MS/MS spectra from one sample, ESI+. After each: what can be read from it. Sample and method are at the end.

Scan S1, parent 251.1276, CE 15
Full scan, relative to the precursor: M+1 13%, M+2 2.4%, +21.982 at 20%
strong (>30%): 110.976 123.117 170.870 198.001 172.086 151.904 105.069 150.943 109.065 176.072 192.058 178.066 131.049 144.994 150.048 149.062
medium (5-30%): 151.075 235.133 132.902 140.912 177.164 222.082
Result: Ion formula probably C14H19O4+. Much of the strong signal is not assigned to this ion. Observed at 5.9 min.

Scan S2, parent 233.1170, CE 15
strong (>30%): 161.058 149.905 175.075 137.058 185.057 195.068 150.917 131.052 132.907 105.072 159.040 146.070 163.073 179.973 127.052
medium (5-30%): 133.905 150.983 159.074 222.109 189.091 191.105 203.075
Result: Ion formula probably C14H17O3+. Much of the strong signal is not assigned to this ion. The spectrum may be mixed. Observed at 3.7 min.

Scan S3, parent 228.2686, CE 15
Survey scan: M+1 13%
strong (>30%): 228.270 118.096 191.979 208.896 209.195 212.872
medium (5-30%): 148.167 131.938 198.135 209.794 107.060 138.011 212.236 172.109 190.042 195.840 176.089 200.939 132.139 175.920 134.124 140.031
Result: Ion formula probably C15H34N+. Much of the strong signal is not assigned to this ion. Observed at 7.4 min.

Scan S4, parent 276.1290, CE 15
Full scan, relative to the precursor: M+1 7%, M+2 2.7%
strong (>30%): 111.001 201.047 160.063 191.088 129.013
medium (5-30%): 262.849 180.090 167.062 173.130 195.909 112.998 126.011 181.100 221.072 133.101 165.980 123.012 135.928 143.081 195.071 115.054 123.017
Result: Formula: undetermined. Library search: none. Observed at 6.9 min.

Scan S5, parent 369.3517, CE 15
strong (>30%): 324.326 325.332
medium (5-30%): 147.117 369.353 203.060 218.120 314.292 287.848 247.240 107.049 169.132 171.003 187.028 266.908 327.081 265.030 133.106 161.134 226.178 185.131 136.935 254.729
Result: Ion formula probably C27H45+. This spectrum alone may not be enough to confirm it. Much of the strong signal is not assigned to this ion. The spectrum may be mixed. Observed at 8.3 min.

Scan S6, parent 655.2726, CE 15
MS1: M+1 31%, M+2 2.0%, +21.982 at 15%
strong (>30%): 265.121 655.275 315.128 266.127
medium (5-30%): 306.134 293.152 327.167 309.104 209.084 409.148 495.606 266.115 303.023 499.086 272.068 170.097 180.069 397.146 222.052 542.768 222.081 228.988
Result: Low-mass fragments fit 170.097 C12H12N+. Formula candidates: C30H43N2O14+ 0.13. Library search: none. Observed at 4.3 min.

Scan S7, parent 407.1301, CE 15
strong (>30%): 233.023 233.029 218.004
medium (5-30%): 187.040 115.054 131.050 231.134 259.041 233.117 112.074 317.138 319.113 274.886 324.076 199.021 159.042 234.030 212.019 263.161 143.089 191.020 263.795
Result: Formula: undetermined. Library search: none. The spectrum may be mixed. Observed at 5.1 min.

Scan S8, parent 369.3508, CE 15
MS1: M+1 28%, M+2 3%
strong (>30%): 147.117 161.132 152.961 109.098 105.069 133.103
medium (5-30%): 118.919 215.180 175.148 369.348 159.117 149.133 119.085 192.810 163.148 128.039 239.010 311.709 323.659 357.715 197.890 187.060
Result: Ion formula probably C27H45+. This spectrum alone may not be enough to confirm it. Much of the strong signal is not assigned to this ion. Observed at 9.1 min.

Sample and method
Acquired on: Waters SYNAPT G2-S
